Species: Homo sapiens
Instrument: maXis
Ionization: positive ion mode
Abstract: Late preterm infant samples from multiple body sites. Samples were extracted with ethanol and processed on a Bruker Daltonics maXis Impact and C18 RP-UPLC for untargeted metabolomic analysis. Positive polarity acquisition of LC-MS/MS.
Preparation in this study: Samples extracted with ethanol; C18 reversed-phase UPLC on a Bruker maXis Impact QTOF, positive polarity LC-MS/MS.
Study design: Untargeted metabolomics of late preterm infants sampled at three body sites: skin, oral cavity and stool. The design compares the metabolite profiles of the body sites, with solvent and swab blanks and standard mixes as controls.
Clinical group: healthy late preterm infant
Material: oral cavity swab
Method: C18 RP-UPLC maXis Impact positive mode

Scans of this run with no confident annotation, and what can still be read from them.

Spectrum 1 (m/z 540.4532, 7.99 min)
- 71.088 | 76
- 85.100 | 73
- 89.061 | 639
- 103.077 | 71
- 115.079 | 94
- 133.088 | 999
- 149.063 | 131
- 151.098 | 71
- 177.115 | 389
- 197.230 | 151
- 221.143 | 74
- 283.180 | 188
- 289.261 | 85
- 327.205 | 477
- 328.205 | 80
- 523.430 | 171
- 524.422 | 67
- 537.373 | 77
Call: Tentative composition C28H62NO8+. This scan alone may not settle the call. (p = 0.69).
Peak assignments: 524.422 = C27H58NO8+ loss of CH4; 327.205 = C14H31O8+; 151.098 = C6H15O4+; 103.077 = C5H11O2+; 85.100 = C6H13+

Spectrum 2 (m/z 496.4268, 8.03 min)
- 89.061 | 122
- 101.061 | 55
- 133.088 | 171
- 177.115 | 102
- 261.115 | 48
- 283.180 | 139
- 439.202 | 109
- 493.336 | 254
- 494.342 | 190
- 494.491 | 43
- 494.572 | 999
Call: Tentative composition C26H58NO7+. This scan alone may not settle the call. Much of the strong signal is not assigned to this ion.

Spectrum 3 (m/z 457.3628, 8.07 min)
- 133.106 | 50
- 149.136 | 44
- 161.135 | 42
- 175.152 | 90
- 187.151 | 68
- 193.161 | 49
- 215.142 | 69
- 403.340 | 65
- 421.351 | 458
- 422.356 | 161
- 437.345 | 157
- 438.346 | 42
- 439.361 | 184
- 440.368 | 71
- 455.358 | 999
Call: Candidate ion formulas, none certain: C30H49O3+ (score 0.12, explains 81%).

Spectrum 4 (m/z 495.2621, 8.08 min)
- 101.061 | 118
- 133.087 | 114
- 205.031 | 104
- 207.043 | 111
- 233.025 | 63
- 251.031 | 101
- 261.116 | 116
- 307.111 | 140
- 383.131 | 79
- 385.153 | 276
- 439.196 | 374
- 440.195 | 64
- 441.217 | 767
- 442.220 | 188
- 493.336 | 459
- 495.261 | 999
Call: Tentative composition C30H40O4P+. This scan alone may not settle the call.

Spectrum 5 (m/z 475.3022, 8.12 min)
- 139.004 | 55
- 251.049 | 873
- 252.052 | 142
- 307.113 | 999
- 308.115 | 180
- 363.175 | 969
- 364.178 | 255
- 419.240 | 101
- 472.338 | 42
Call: Ion C28H44O4P+, likely [M+H]+ of C28H43O4P; structure open. Class: Organic phosphoric acids and derivatives. (p = 0.89).
Possible structures for C28H43O4P [M+H]+ (probability): bis(2,4-ditert-butylphenyl) hydrogen phosphate, CC(C)(C)c1ccc(OP(=O)(O)Oc2ccc(C(C)(C)C)cc2C(C)(C)C)c(C(C)(C)C)c1 0.30; bis(2,6-ditert-butylphenyl) hydrogen phosphate, CC(C)(C)c1cccc(C(C)(C)C)c1OP(=O)(O)Oc1c(C(C)(C)C)cccc1C(C)(C)C 0.07; CC(C)(C)CC(C)(C)c1ccc(OP(=O)(O)Oc2ccc(C(C)(C)CC(C)(C)C)cc2)cc1 0.04; bis(3,5-ditert-butylphenyl) hydrogen phosphate, CC(C)(C)c1cc(OP(=O)(O)Oc2cc(C(C)(C)C)cc(C(C)(C)C)c2)cc(C(C)(C)C)c1 0.03; something else 0.56
Peak assignments: 419.240 = C24H36O4P+ loss of C4H8; 363.175 = C20H28O4P+; 307.113 = C16H20O4P+

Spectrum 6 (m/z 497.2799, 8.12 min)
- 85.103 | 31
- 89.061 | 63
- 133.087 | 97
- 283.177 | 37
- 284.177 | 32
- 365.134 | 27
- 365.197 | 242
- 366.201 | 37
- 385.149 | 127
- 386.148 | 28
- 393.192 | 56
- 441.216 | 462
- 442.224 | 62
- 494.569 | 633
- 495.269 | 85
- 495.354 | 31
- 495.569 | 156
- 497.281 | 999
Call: Tentative composition C24H41N4O5S+. This scan alone may not settle the call.

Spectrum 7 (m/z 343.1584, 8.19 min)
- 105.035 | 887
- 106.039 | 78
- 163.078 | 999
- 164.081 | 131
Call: Tentatively Di(propylene glycol) dibenzoate, CC(COCC(C)OC(=O)c1ccccc1)OC(=O)c1ccccc1 (C20H22O5, [M+H]+). (p = 0.61).
Possible structures for C20H22O5 [M+H]+ (probability): Di(propylene glycol) dibenzoate, CC(COCC(C)OC(=O)c1ccccc1)OC(=O)c1ccccc1 0.61; 2-(2-benzoyloxypropoxy)propyl benzoate, CC(COC(=O)c1ccccc1)OCC(C)OC(=O)c1ccccc1 0.11; 3-(3-benzoyloxypropoxy)propyl benzoate, O=C(OCCCOCCCOC(=O)c1ccccc1)c1ccccc1 0.10; 2-(1-benzoyloxypropan-2-yloxy)propyl benzoate, CC(COC(=O)c1ccccc1)OC(C)COC(=O)c1ccccc1 0.09; something else 0.09
Peak assignments: 163.078 = C10H11O2+; 105.035 = C7H5O+

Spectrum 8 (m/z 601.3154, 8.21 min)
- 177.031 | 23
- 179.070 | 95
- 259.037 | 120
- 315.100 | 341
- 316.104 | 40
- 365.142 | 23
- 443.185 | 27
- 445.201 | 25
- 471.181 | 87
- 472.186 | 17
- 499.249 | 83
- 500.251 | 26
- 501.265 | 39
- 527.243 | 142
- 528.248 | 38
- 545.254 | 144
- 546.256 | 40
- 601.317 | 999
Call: Ion C28H51NaO10P+, likely [M+Na]+ of C28H51O10P; structure open. This scan alone may not settle the call. (p = 0.78).
Peak assignments: 601.317 = C28H51NaO10P+ (precursor); 545.254 = C24H43NaO10P+ loss of C4H8; 527.243 = C24H41NaO9P+ loss of C4H10O; 471.181 = C20H33NaO9P+

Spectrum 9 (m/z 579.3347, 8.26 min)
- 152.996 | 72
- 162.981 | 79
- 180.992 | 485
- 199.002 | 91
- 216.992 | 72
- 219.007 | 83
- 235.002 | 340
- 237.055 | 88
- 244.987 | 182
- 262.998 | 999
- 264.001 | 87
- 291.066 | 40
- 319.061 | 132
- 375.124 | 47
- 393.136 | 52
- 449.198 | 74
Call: Tentative composition C28H52O10P+. This scan alone may not settle the call.

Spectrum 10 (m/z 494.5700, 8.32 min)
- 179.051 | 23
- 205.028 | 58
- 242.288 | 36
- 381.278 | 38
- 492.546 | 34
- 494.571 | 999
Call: Tentative composition C34H72N+. This scan alone may not settle the call.

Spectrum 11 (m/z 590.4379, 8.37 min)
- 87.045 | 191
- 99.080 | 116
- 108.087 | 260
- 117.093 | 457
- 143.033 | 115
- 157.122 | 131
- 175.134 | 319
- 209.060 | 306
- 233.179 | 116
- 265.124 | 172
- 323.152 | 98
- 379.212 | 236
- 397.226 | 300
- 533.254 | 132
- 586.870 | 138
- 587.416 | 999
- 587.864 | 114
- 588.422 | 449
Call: By mass alone: 87.045 C4H7O2+. Candidate ion formulas, none certain: C35H60NO6+ (score 0.09, explains 77%).

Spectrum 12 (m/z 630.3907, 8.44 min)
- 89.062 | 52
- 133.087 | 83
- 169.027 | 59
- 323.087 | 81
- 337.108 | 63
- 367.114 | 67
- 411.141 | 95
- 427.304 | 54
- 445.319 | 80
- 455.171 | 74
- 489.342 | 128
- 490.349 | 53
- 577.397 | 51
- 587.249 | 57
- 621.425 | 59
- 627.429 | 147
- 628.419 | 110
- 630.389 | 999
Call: By mass alone: 89.062 C4H9O2+.

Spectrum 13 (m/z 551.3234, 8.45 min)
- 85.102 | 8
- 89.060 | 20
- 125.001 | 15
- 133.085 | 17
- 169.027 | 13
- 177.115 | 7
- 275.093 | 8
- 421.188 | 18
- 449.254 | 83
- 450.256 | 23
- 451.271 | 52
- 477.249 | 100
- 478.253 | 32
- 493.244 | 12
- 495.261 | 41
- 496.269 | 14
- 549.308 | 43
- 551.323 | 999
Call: Tentative composition C33H44FN2O4+. This scan alone may not settle the call. (p = 0.72).
Possible structures for C33H43FN2O4 [M+H]+ (probability): Cc1nc2c(cc(C3CCC(C)(C)CC3)n2C)c(-c2cc(F)c3c(c2C)CCCO3)c1C(OC(C)(C)C)C(=O)O 0.27; something else 0.73
Peak assignments: 551.323 = C33H44FN2O4+ (precursor); 495.261 = C29H36FN2O4+ loss of C4H8; 477.249 = C30H34FO4+ loss of C3H10N2; 451.271 = C31H35N2O+; 449.254 = C29H34FO3+; 421.188 = C25H26FN2O3+; 85.102 = C6H13+

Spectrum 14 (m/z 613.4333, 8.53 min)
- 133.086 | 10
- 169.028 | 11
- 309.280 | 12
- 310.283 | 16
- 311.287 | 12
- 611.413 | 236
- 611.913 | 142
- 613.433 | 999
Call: Tentative composition C32H62NaO9+. This ion alone may not settle the call.

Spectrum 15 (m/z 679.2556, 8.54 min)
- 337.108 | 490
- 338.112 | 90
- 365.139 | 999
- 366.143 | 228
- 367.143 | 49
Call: Candidate ion formulas, none certain: C33H43O15+ (score 0.21, explains 88%); C26H48O18P+ (score 0.08, explains 92%).
